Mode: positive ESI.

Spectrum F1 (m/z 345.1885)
strong (>30%): 273.168 [C12H26NaO5+] 345.188 [C15H30NaO7+ precursor]
weak (<5%): 208.150 313.084 313.176
Identity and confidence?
[M+Na]+ of C15H30O7; a weak lead is CCCCOCCOCCOCCOCCOCCC(=O)O or something close to it. Estimated probability 0.50. Eluted at 21.7 min.
Candidates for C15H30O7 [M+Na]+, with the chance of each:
  CCCCOCCOCCOCCOCCOCCC(=O)O, p=0.42
  CC(O)COC(C)COC(C)COC(C)COCCC(=O)O, p=0.04
  not listed, p=0.54

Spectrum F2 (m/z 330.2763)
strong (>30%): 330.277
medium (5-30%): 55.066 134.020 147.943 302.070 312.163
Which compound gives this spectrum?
Ion formula C20H37NNaO+; adduct and structure open. This ion alone may not settle the call. Eluted at 21.7 min.

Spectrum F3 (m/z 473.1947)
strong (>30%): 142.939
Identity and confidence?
Tentative composition C23H38O4PS2+. Estimated probability 0.64. Eluted at 21.8 min.

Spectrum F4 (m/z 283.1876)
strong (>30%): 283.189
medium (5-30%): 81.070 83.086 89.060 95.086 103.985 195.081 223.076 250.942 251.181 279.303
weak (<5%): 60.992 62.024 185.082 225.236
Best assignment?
Fragments with one fitting formula: 89.060 C4H9O2+, 83.086 C6H11+, 81.070 C6H9+. Formula: undetermined. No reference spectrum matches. Eluted at 21.9 min.

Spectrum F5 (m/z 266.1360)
strong (>30%): 166.084 [C7H13NNaO2+] 266.136 [C12H21NNaO4+ precursor]
medium (5-30%): 106.063 [C5H9NNa+] 141.053 [C5H10NaO3+] 148.074 [C7H11NNaO+] 159.187 219.909
weak (<5%): 73.019 111.014 146.908 146.999 218.833 250.021
Which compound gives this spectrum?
Tentative composition C12H21NNaO4+. This scan alone may not settle the call. Estimated probability 0.83. Eluted at 23.0 min.
Candidates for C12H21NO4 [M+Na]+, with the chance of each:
  CC(C)(C)OC(=O)N1CCCCC1CC(=O)O, p=0.19
  CC(C)(C)OC(=O)NC1CCCCC1C(=O)O, p=0.04
  CC(C)(C)OC(=O)N1CCCC(CC(=O)O)C1, p=0.03
  not listed, p=0.74

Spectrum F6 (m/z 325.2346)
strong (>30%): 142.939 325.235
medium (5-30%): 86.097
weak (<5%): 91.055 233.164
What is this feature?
Fragments with one fitting formula: 91.055 C7H7+, 86.097 C5H12N+. Formula: undetermined. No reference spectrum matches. Eluted at 23.5 min.

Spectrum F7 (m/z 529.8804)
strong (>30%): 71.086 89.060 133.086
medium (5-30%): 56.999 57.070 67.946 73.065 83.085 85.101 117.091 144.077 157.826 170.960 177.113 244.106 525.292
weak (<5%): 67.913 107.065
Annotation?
Fragments with one fitting formula: 144.077 C5H10N3O2+, 133.086 C6H13O3+, 89.060 C4H9O2+, 85.101 C6H13+, 83.085 C6H11+, 73.065 C4H9O+, 71.086 C5H11+, 57.070 C4H9+. Formula: undetermined. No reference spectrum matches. Eluted at 23.5 min.

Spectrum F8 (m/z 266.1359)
strong (>30%): 166.084 [C7H13NNaO2+] 266.136 [C12H21NNaO4+ precursor]
medium (5-30%): 106.063 [C5H9NNa+] 148.073 [C7H11NNaO+]
weak (<5%): 99.979 [C3O4+•] 125.063 141.052 [C5H10NaO3+] 170.033 183.100 [C8H16NaO3+]
Annotation?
[M+Na]+ of C12H21NO4; a weak lead is Icaridin acid, CCC(C)OC(=O)N1CCCCC1CC(=O)O or something close to it. Estimated probability 0.57. Eluted at 23.5 min.

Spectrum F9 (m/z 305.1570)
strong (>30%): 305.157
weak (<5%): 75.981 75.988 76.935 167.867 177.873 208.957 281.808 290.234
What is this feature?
Tentative composition C12H26NaO7+. This ion alone may not settle the call. Eluted at 23.6 min.

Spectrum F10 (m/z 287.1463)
strong (>30%): 287.146 [C12H24NaO6+ precursor]
medium (5-30%): 215.126 [C9H20NaO4+]
weak (<5%): 57.921 62.982 73.090 91.097 104.131 132.070 141.185 225.162 269.154
Identity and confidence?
Ion C12H24NaO6+, likely [M+Na]+ of C12H24O6; structure open. Estimated probability 0.71. Eluted at 24.3 min.

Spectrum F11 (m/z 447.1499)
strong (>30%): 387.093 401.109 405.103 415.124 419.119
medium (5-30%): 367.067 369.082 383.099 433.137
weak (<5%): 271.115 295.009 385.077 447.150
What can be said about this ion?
Mass differences fit C2H4 to 419.119, CH4O to 415.124, C3H6 to 405.103, C2H6O to 401.109. Formula: undetermined. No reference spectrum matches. Eluted at 25.1 min.

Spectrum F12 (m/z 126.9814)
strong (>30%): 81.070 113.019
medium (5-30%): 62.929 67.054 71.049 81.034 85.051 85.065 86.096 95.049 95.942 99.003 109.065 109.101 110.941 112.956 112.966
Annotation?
Probably not a sample metabolite as such: copper adduct ion, CuC2H8O2+. This scan alone may not settle the call. Estimated probability 0.82. Eluted at 25.5 min.

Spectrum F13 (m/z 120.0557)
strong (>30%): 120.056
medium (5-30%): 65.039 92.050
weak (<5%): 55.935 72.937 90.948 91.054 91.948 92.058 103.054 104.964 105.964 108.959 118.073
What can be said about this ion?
Ion formula C6H6N3+; adduct and structure open. Eluted at 26.0 min.

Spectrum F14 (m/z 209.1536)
strong (>30%): 149.012 209.154 [C13H21O2+ precursor]
medium (5-30%): 71.049 [C4H7O+] 93.070 [C7H9+] 95.086 [C7H11+] 107.086 [C8H11+] 109.101 [C8H13+] 111.081 [C7H11O+] 121.101 [C9H13+] 123.081 [C8H11O+] 123.117 [C9H15+] 125.096 [C8H13O+] 131.002 133.101 [C10H13+] 135.081 [C9H11O+] 135.117 [C10H15+] 149.096 [C10H13O+] 149.133 [C11H17+] 151.076 [C9H11O2+] 151.112 [C10H15O+] 153.091 [C9H13O2+] 163.112 [C11H15O+] 163.148 [C12H19+] 167.023 173.133 [C13H17+] 177.007 191.107 191.143 [C13H19O+]
Annotation?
Ion C13H21O2+, likely [M+H]+ of C13H20O2; structure open. Estimated probability 0.85. Eluted at 26.1 min.
Candidates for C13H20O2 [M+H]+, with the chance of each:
  CC(=O)C=CC12OC1(C)CCCC2(C)C, p=0.39
  hydroxy-beta-ionone, CC(=O)C=CC1=C(C)CC(O)CC1(C)C, p=0.03
  not listed, p=0.58

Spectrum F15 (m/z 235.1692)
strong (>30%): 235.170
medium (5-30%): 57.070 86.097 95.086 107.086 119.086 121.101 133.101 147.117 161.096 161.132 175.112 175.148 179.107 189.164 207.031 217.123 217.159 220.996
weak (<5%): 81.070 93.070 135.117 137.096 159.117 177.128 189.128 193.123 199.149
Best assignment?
Mass differences fit H2O to 217.159, CH2O2 to 189.164, C4H8 to 179.107, C2H4O2 to 175.148. Fragments with one fitting formula: 161.132 C12H17+, 159.117 C12H15+, 147.117 C11H15+, 137.096 C9H13O+, 135.117 C10H15+, 133.101 C10H13+, 121.101 C9H13+, 119.086 C9H11+, 107.086 C8H11+, 95.086 C7H11+, 93.070 C7H9+, 86.097 C5H12N+, 81.070 C6H9+, 57.070 C4H9+. Formula: undetermined. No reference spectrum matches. Eluted at 26.2 min.

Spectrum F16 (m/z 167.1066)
strong (>30%): 84.960 107.086 [C8H11+] 121.101 [C9H13+] 149.024 149.096 [C10H13O+] 167.107 [C10H15O2+ precursor]
medium (5-30%): 79.054 [C6H7+] 81.070 [C6H9+] 83.049 [C5H7O+] 83.086 [C6H11+] 93.070 [C7H9+] 95.086 [C7H11+] 97.065 [C6H9O+] 109.065 [C7H9O+] 111.081 [C7H11O+] 121.065 [C8H9O+] 123.080 [C8H11O+] 123.117 [C9H15+] 125.060 [C7H9O2+] 125.096 [C8H13O+] 126.091 134.974 139.076 [C8H11O2+] 139.112 [C9H15O+] 149.060 149.133
weak (<5%): 69.070 [C5H9+] 135.023
Annotation?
Ion C10H15O2+, likely [M+H]+ of C10H14O2; structure open. Estimated probability 0.77. Eluted at 27.9 min.

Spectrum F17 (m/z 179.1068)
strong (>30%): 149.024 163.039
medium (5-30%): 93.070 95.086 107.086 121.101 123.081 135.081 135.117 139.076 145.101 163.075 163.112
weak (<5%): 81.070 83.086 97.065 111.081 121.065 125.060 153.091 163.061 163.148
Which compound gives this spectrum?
Tentative composition C11H15O2+. Much of the strong signal is not assigned to this ion. Eluted at 28.4 min.

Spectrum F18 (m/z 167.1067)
strong (>30%): 107.086 [C8H11+] 121.101 [C9H13+] 149.024 149.096 [C10H13O+] 167.107 [C10H15O2+ precursor]
medium (5-30%): 71.049 [C4H7O+] 79.054 [C6H7+] 81.070 [C6H9+] 83.049 [C5H7O+] 83.086 [C6H11+] 84.960 93.070 [C7H9+] 95.086 [C7H11+] 97.065 [C6H9O+] 107.049 [C7H7O+] 109.065 [C7H9O+] 111.044 [C6H7O2+] 111.081 [C7H11O+] 121.065 [C8H9O+] 125.060 [C7H9O2+] 125.096 [C8H13O+] 126.092 131.086 [C10H11+] 139.076 [C8H11O2+] 139.112 [C9H15O+] 149.060 149.133
weak (<5%): 123.081 [C8H11O+]
Best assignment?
Ion C10H15O2+, likely [M+H]+ of C10H14O2; structure open. Estimated probability 0.77. Eluted at 29.7 min.

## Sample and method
Acquired on: Q Exactive HF
Extract: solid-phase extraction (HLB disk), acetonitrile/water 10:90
Method: LC-HRMS Q Exactive HF, positive mode
Setting: river, Luxembourg monitoring
Material: river surface water
Dataset: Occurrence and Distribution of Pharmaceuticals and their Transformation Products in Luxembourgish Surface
